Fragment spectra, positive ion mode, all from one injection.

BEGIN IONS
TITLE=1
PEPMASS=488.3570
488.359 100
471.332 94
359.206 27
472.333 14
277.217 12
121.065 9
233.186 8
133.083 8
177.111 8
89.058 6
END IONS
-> [M+NH4]+ of C26H46O7, probably CC(C)(C)CC(C)(C)c1ccc(OCCOCCOCCOCCOCCOCCO)cc1. Elutes at 635 s.
Ranked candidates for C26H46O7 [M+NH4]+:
  CC(C)(C)CC(C)(C)c1ccc(OCCOCCOCCOCCOCCOCCO)cc1 0.75
  something else 0.25
Peak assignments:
  m/z 121.065 C8H9O+
  m/z 359.206 C18H31O7+ from *c1ccc(OCCOCCOCCOCCOCCOCCO)cc1
  m/z 471.332 C26H47O7+ loss of NH3
  m/z 488.359 C26H50NO7+ precursor

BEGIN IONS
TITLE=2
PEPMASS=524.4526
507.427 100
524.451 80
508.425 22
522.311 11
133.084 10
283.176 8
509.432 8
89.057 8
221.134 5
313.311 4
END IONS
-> Likely formula C28H58O7 ([M+NH4]+, ion C28H62NO7+). Class: Organooxygen compounds. A better scan would help confirm this. Elutes at 642 s.
Ranked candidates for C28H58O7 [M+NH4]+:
  CCCCCCCCCCCCCCCCOCCOCCOCCOCCOCCOCCO 0.47
  something else 0.53
Peak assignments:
  m/z 283.176 C12H27O7+
  m/z 507.427 C28H59O7+ loss of NH3
  m/z 524.451 C28H62NO7+ precursor

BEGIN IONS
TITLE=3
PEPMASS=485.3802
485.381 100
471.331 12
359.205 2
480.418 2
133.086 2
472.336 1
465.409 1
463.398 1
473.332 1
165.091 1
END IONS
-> The ion is C26H54NaO6+. Another ion of the same compound would help confirm this. Elutes at 643 s.

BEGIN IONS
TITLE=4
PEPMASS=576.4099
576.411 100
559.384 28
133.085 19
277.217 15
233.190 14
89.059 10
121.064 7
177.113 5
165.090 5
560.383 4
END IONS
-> [M+NH4]+ of C30H54O9; best candidate, uncertain: Anapoe-X-114, CC(C)(C)CC(C)(C)c1ccc(OCCOCCOCCOCCOCCOCCOCCOCCO)cc1. Elutes at 647 s.
Ranked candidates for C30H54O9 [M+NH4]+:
  Anapoe-X-114, CC(C)(C)CC(C)(C)c1ccc(OCCOCCOCCOCCOCCOCCOCCOCCO)cc1 0.56
  CCCCCCCCc1ccc(OCCOCCOCCOCCOCCOCCOCCOCCO)cc1 0.04
  something else 0.40
Peak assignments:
  m/z 89.059 C4H9O2+
  m/z 121.064 C8H9O+
  m/z 133.085 C6H13O3+
  m/z 165.090 C10H13O2+
  m/z 177.113 C8H17O4+
  m/z 233.190 C16H25O+
  m/z 277.217 C18H29O2+
  m/z 559.384 C30H55O9+ loss of NH3
  m/z 576.411 C30H58NO9+ precursor

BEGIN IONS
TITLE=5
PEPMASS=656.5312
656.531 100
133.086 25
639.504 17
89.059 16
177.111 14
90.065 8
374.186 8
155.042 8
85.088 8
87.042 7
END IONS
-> Tentative composition C34H74NO10+. Elutes at 635 s.

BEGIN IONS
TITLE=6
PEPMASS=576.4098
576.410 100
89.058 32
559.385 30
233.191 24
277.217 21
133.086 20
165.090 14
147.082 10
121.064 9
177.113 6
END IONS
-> The ion is C30H58NO9+. Elutes at 646 s.
Peak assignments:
  m/z 121.064 C8H9O+
  m/z 133.086 C6H13O3+
  m/z 165.090 C10H13O2+
  m/z 177.113 C8H17O4+
  m/z 233.191 C16H25O+
  m/z 277.217 C18H29O2+
  m/z 559.385 C30H55O9+ loss of NH3
  m/z 576.410 C30H58NO9+ precursor

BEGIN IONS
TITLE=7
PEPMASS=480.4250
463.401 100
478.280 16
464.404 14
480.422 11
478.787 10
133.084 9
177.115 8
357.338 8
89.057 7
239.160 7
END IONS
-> Likely formula C26H54O6 ([M+NH4]+, ion C26H58NO6+). A better scan would help confirm this. Elutes at 644 s.
Ranked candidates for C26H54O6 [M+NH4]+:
  2-[2-[2-[2-(2-hexadecoxyethoxy)ethoxy]ethoxy]ethoxy]ethanol, CCCCCCCCCCCCCCCCOCCOCCOCCOCCOCCO 0.36
  something else 0.64
Peak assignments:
  m/z 463.401 C26H55O6+ loss of NH3
  m/z 480.422 C26H58NO6+ precursor

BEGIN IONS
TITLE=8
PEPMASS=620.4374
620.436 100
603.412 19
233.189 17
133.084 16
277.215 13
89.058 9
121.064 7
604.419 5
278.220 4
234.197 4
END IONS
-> [M+NH4]+ of C32H58O10; best candidate, uncertain: Igepal CA, CC(C)(C)CC(C)(C)c1ccc(OCCOCCOCCOCCOCCOCCOCCOCCOCCO)cc1. Elutes at 649 s.
Ranked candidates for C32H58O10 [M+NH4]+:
  Igepal CA, CC(C)(C)CC(C)(C)c1ccc(OCCOCCOCCOCCOCCOCCOCCOCCOCCO)cc1 0.55
  CCCCCCCCc1ccc(OCCOCCOCCOCCOCCOCCOCCOCCOCCO)cc1 0.13
  something else 0.32
Peak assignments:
  m/z 89.058 C4H9O2+
  m/z 121.064 C8H9O+
  m/z 133.084 C6H13O3+
  m/z 233.189 C16H25O+
  m/z 277.215 C18H29O2+
  m/z 603.412 C32H59O10+ loss of NH3
  m/z 620.436 C32H62NO10+ precursor

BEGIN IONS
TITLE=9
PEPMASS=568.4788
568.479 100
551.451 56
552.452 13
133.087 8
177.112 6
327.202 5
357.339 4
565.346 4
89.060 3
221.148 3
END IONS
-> Tentatively CCCCCCCCCCCCCCCCOCCOCCOCCOCCOCCOCCOCCO or a related isomer (C30H62O8, [M+NH4]+). Elutes at 639 s.
Ranked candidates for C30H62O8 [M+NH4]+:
  CCCCCCCCCCCCCCCCOCCOCCOCCOCCOCCOCCOCCO 0.63
  something else 0.37
Peak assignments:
  m/z 327.202 C14H31O8+
  m/z 551.451 C30H63O8+ loss of NH3
  m/z 568.479 C30H66NO8+ precursor

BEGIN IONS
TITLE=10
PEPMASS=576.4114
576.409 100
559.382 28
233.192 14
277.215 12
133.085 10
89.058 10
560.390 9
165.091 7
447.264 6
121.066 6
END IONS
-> [M+NH4]+ of C30H54O9, probably Anapoe-X-114, CC(C)(C)CC(C)(C)c1ccc(OCCOCCOCCOCCOCCOCCOCCOCCO)cc1. Elutes at 648 s.
Ranked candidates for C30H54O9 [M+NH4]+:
  Anapoe-X-114, CC(C)(C)CC(C)(C)c1ccc(OCCOCCOCCOCCOCCOCCOCCOCCO)cc1 0.73
  CCCCCCCCc1ccc(OCCOCCOCCOCCOCCOCCOCCOCCO)cc1 0.04
  something else 0.23
Peak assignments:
  m/z 89.058 C4H9O2+ from *CCOCCO
  m/z 121.066 C8H9O+
  m/z 133.085 C6H13O3+ from *CCOCCOCCO
  m/z 165.091 C10H13O2+
  m/z 277.215 C18H29O2+ from *CCOCCOc1ccc(C(C)(C)CC(C)(C)C)cc1
  m/z 559.382 C30H55O9+ loss of NH3
  m/z 576.409 C30H58NO9+ precursor

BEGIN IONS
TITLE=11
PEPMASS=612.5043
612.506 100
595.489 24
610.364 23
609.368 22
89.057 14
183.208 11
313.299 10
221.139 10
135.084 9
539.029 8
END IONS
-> The ion is C32H70NO9+. A better scan would help confirm this. Elutes at 638 s.

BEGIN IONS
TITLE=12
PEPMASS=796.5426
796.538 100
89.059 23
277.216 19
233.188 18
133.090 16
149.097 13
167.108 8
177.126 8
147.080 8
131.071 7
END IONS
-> Tentative composition C40H78NO14+. A better scan would help confirm this. Elutes at 635 s.
Ranked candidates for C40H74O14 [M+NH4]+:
  Triton X-100.13, CC(C)(C)CC(C)(C)c1ccc(OCCOCCOCCOCCOCCOCCOCCOCCOCCOCCOCCOCCOCCO)cc1 0.11
  CCCCCCCCc1ccc(OCCOCCOCCOCCOCCOCCOCCOCCOCCOCCOCCOCCOCCO)cc1 0.08
  something else 0.81
Peak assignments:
  m/z 89.059 C4H9O2+
  m/z 131.071 C6H11O3+
  m/z 147.080 C10H11O+
  m/z 149.097 C10H13O+
  m/z 177.126 C12H17O+
  m/z 233.188 C16H25O+
  m/z 277.216 C18H29O2+
  m/z 796.538 C40H78NO14+ precursor

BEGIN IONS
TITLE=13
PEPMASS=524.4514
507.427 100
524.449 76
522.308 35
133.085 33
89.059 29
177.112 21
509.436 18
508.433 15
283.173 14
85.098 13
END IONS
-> Tentative composition C28H62NO7+. Elutes at 640 s.
Ranked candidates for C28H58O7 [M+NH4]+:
  CCCCCCCCCCCCCCCCOCCOCCOCCOCCOCCOCCO 0.44
  something else 0.56
Peak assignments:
  m/z 283.173 C12H27O7+
  m/z 507.427 C28H59O7+ loss of NH3
  m/z 524.449 C28H62NO7+ precursor

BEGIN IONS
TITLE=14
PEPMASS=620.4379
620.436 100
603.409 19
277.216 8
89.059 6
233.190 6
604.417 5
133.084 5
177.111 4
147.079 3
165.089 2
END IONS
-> [M+NH4]+ of C32H58O10; best candidate, uncertain: Igepal CA, CC(C)(C)CC(C)(C)c1ccc(OCCOCCOCCOCCOCCOCCOCCOCCOCCO)cc1. Elutes at 645 s.
Ranked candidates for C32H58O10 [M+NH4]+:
  Igepal CA, CC(C)(C)CC(C)(C)c1ccc(OCCOCCOCCOCCOCCOCCOCCOCCOCCO)cc1 0.58
  CCCCCCCCc1ccc(OCCOCCOCCOCCOCCOCCOCCOCCOCCO)cc1 0.13
  something else 0.29
Peak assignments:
  m/z 89.059 C4H9O2+
  m/z 133.084 C6H13O3+
  m/z 147.079 C10H11O+
  m/z 165.089 C10H13O2+
  m/z 177.111 C8H17O4+
  m/z 233.190 C16H25O+
  m/z 277.216 C18H29O2+
  m/z 603.409 C32H59O10+ loss of NH3
  m/z 620.436 C32H62NO10+ precursor

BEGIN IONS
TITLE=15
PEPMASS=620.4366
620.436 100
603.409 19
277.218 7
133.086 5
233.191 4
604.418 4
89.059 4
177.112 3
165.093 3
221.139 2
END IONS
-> [M+NH4]+ of C32H58O10; best candidate, uncertain: Igepal CA, CC(C)(C)CC(C)(C)c1ccc(OCCOCCOCCOCCOCCOCCOCCOCCOCCO)cc1. Class: Benzene and substituted derivatives. Elutes at 644 s.
Ranked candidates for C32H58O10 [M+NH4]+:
  Igepal CA, CC(C)(C)CC(C)(C)c1ccc(OCCOCCOCCOCCOCCOCCOCCOCCOCCO)cc1 0.58
  CCCCCCCCc1ccc(OCCOCCOCCOCCOCCOCCOCCOCCOCCO)cc1 0.13
  something else 0.29
Peak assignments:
  m/z 89.059 C4H9O2+
  m/z 133.086 C6H13O3+
  m/z 177.112 C8H17O4+
  m/z 221.139 C10H21O5+
  m/z 233.191 C16H25O+
  m/z 603.409 C32H59O10+ loss of NH3
  m/z 620.436 C32H62NO10+ precursor

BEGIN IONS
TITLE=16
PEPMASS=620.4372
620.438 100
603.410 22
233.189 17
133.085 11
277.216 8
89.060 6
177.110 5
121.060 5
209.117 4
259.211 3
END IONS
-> [M+NH4]+ of C32H58O10; best candidate, uncertain: Igepal CA, CC(C)(C)CC(C)(C)c1ccc(OCCOCCOCCOCCOCCOCCOCCOCCOCCO)cc1. Elutes at 648 s.
Ranked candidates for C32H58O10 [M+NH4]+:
  Igepal CA, CC(C)(C)CC(C)(C)c1ccc(OCCOCCOCCOCCOCCOCCOCCOCCOCCO)cc1 0.55
  CCCCCCCCc1ccc(OCCOCCOCCOCCOCCOCCOCCOCCOCCO)cc1 0.13
  something else 0.32
Peak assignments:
  m/z 89.060 C4H9O2+
  m/z 133.085 C6H13O3+
  m/z 177.110 C8H17O4+
  m/z 209.117 C12H17O3+
  m/z 233.189 C16H25O+
  m/z 277.216 C18H29O2+
  m/z 603.410 C32H59O10+ loss of NH3
  m/z 620.438 C32H62NO10+ precursor

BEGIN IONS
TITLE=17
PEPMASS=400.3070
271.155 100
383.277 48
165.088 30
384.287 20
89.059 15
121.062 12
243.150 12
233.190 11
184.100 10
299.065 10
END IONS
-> [M+NH4]+ of C22H38O5; best candidate, uncertain: Triton X-45(n=4), CC(C)(C)CC(C)(C)c1ccc(OCCOCCOCCOCCO)cc1. A better scan would help confirm this. Elutes at 634 s.
Ranked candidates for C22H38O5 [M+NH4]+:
  Triton X-45(n=4), CC(C)(C)CC(C)(C)c1ccc(OCCOCCOCCOCCO)cc1 0.52
  something else 0.48
Peak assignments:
  m/z 271.155 C14H23O5+
  m/z 383.277 C22H39O5+ loss of NH3

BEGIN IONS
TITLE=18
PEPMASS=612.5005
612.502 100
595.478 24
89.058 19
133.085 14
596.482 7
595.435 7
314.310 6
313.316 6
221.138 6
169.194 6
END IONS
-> Likely formula C32H66O9 ([M+NH4]+, ion C32H70NO9+). A better scan would help confirm this. Elutes at 635 s.
Ranked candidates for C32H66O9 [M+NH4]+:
  CCCCCCCCCCCCCCCCOCCOCCOCCOCCOCCOCCOCCOCCO 0.47
  something else 0.53
Peak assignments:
  m/z 169.194 C12H25+
  m/z 595.478 C32H67O9+ loss of NH3
  m/z 612.502 C32H70NO9+ precursor

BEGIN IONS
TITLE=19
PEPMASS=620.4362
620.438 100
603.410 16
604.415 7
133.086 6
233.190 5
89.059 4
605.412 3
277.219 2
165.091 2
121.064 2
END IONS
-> [M+NH4]+ of C32H58O10; best candidate, uncertain: Igepal CA, CC(C)(C)CC(C)(C)c1ccc(OCCOCCOCCOCCOCCOCCOCCOCCOCCO)cc1. Elutes at 646 s.
Ranked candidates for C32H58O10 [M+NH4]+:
  Igepal CA, CC(C)(C)CC(C)(C)c1ccc(OCCOCCOCCOCCOCCOCCOCCOCCOCCO)cc1 0.58
  CCCCCCCCc1ccc(OCCOCCOCCOCCOCCOCCOCCOCCOCCO)cc1 0.13
  something else 0.29
Peak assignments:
  m/z 89.059 C4H9O2+
  m/z 121.064 C8H9O+
  m/z 133.086 C6H13O3+
  m/z 165.091 C10H13O2+
  m/z 233.190 C16H25O+
  m/z 603.410 C32H59O10+ loss of NH3
  m/z 620.438 C32H62NO10+ precursor

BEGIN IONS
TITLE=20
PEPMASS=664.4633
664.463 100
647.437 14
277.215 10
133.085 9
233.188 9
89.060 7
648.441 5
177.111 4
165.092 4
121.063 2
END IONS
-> [M+NH4]+ of C34H62O11; best candidate, uncertain: Oxtoxynol-10, CC(C)(C)CC(C)(C)c1ccc(OCCOCCOCCOCCOCCOCCOCCOCCOCCOCCO)cc1. Class: Benzene and substituted derivatives. Elutes at 649 s.
Ranked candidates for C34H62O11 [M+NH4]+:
  Oxtoxynol-10, CC(C)(C)CC(C)(C)c1ccc(OCCOCCOCCOCCOCCOCCOCCOCCOCCOCCO)cc1 0.57
  CCCCCCCCc1ccc(OCCOCCOCCOCCOCCOCCOCCOCCOCCOCCO)cc1 0.10
  CCCCCC(C)(C)c1ccc(OCCOCCOCCOCCOCCOCCOCCOCCOCCOCCO)cc1 0.04
  something else 0.29
Peak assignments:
  m/z 89.060 C4H9O2+
  m/z 133.085 C6H13O3+
  m/z 177.111 C8H17O4+
  m/z 233.188 C16H25O+
  m/z 277.215 C18H29O2+
  m/z 647.437 C34H63O11+ loss of NH3
  m/z 664.463 C34H66NO11+ precursor

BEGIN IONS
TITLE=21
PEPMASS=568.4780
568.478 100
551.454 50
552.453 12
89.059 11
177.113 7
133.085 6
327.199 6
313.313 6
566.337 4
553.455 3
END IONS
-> Tentatively CCCCCCCCCCCCCCCCOCCOCCOCCOCCOCCOCCOCCO or a related isomer (C30H62O8, [M+NH4]+). Class: Organooxygen compounds. Elutes at 638 s.
Ranked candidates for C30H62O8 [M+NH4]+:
  CCCCCCCCCCCCCCCCOCCOCCOCCOCCOCCOCCOCCO 0.64
  something else 0.36
Peak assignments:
  m/z 327.199 C14H31O8+
  m/z 551.454 C30H63O8+ loss of NH3
  m/z 568.478 C30H66NO8+ precursor

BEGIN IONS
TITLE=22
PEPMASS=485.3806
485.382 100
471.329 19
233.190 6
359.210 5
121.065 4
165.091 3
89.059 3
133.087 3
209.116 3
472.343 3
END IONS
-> The ion is C26H54NaO6+. Another ion of the same compound would help confirm this. Elutes at 644 s.

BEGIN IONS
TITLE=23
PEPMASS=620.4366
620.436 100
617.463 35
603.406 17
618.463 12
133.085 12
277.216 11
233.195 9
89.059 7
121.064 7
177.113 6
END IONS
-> Tentative composition C32H62NO10+. Elutes at 637 s.
Ranked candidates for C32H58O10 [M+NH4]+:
  Igepal CA, CC(C)(C)CC(C)(C)c1ccc(OCCOCCOCCOCCOCCOCCOCCOCCOCCO)cc1 0.21
  CCCCCCCCc1ccc(OCCOCCOCCOCCOCCOCCOCCOCCOCCO)cc1 0.16
  something else 0.63
Peak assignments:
  m/z 89.059 C4H9O2+
  m/z 121.064 C8H9O+
  m/z 133.085 C6H13O3+
  m/z 177.113 C8H17O4+
  m/z 277.216 C18H29O2+
  m/z 603.406 C32H59O10+ loss of NH3
  m/z 620.436 C32H62NO10+ precursor

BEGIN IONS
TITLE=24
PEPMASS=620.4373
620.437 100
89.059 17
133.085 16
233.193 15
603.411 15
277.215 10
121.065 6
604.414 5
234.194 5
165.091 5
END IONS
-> [M+NH4]+ of C32H58O10; best candidate, uncertain: Igepal CA, CC(C)(C)CC(C)(C)c1ccc(OCCOCCOCCOCCOCCOCCOCCOCCOCCO)cc1. Elutes at 641 s.
Ranked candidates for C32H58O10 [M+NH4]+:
  Igepal CA, CC(C)(C)CC(C)(C)c1ccc(OCCOCCOCCOCCOCCOCCOCCOCCOCCO)cc1 0.57
  CCCCCCCCc1ccc(OCCOCCOCCOCCOCCOCCOCCOCCOCCO)cc1 0.13
  something else 0.30
Peak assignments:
  m/z 89.059 C4H9O2+
  m/z 121.065 C8H9O+
  m/z 133.085 C6H13O3+
  m/z 165.091 C10H13O2+
  m/z 277.215 C18H29O2+
  m/z 603.411 C32H59O10+ loss of NH3
  m/z 620.437 C32H62NO10+ precursor

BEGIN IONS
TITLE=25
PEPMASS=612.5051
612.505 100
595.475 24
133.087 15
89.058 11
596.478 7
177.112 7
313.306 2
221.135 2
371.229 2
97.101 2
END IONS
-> Tentatively CCCCCCCCCCCCCCCCOCCOCCOCCOCCOCCOCCOCCOCCO or a related isomer (C32H66O9, [M+NH4]+). Class: Organooxygen compounds. Elutes at 637 s.
Ranked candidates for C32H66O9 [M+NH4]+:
  CCCCCCCCCCCCCCCCOCCOCCOCCOCCOCCOCCOCCOCCO 0.51
  something else 0.49
Peak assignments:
  m/z 97.101 C7H13+
  m/z 313.306 C20H41O2+
  m/z 371.229 C16H35O9+
  m/z 595.475 C32H67O9+ loss of NH3
  m/z 612.505 C32H70NO9+ precursor

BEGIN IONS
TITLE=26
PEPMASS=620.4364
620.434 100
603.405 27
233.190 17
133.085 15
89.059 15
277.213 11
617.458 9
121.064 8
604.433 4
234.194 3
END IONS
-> [M+NH4]+ of C32H58O10; best candidate, uncertain: Igepal CA, CC(C)(C)CC(C)(C)c1ccc(OCCOCCOCCOCCOCCOCCOCCOCCOCCO)cc1. Elutes at 639 s.
Ranked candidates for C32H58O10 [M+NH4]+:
  Igepal CA, CC(C)(C)CC(C)(C)c1ccc(OCCOCCOCCOCCOCCOCCOCCOCCOCCO)cc1 0.54
  CCCCCCCCc1ccc(OCCOCCOCCOCCOCCOCCOCCOCCOCCO)cc1 0.13
  something else 0.33
Peak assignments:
  m/z 89.059 C4H9O2+
  m/z 121.064 C8H9O+
  m/z 133.085 C6H13O3+
  m/z 233.190 C16H25O+
  m/z 277.213 C18H29O2+
  m/z 603.405 C32H59O10+ loss of NH3
  m/z 620.434 C32H62NO10+ precursor

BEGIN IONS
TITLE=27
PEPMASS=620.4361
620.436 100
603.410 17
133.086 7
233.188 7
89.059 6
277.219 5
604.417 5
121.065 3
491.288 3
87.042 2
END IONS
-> [M+NH4]+ of C32H58O10; best candidate, uncertain: Igepal CA, CC(C)(C)CC(C)(C)c1ccc(OCCOCCOCCOCCOCCOCCOCCOCCOCCO)cc1. Class: Benzene and substituted derivatives. Elutes at 647 s.
Ranked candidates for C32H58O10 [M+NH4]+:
  Igepal CA, CC(C)(C)CC(C)(C)c1ccc(OCCOCCOCCOCCOCCOCCOCCOCCOCCO)cc1 0.57
  CCCCCCCCc1ccc(OCCOCCOCCOCCOCCOCCOCCOCCOCCO)cc1 0.13
  something else 0.30
Peak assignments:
  m/z 89.059 C4H9O2+
  m/z 121.065 C8H9O+
  m/z 133.086 C6H13O3+
  m/z 233.188 C16H25O+
  m/z 491.288 C24H43O10+
  m/z 603.410 C32H59O10+ loss of NH3
  m/z 620.436 C32H62NO10+ precursor

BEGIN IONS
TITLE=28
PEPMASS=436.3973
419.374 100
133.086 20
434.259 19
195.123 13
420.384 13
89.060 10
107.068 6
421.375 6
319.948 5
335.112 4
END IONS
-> Likely formula C24H50O5 ([M+NH4]+, ion C24H54NO5+). A better scan would help confirm this. Elutes at 644 s.
Ranked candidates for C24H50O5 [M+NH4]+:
  2-[2-[2-(2-hexadecoxyethoxy)ethoxy]ethoxy]ethanol, CCCCCCCCCCCCCCCCOCCOCCOCCOCCO 0.45
  something else 0.55
Peak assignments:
  m/z 195.123 C8H19O5+
  m/z 419.374 C24H51O5+ loss of NH3

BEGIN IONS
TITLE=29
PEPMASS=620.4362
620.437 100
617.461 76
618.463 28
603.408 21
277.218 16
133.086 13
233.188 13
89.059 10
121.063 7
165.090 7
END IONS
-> Tentative composition C32H62NO10+. Elutes at 636 s.

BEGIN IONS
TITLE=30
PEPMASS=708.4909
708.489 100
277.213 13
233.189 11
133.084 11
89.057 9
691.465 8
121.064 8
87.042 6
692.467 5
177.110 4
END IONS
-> Tentative composition C36H70NO12+. Elutes at 649 s.
Peak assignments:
  m/z 121.064 C8H9O+
  m/z 133.084 C6H13O3+
  m/z 177.110 C8H17O4+
  m/z 233.189 C16H25O+
  m/z 277.213 C18H29O2+
  m/z 691.465 C36H67O12+ loss of NH3
  m/z 708.489 C36H70NO12+ precursor

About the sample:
Sample origin: Citrus sinensis
Acquired on: maXis 4G
Extract: ethanol (100%)
Material: leaf
Dataset: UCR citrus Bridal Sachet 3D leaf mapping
Keywords: citrus, orange, HLB, greening, leaf
MassIVE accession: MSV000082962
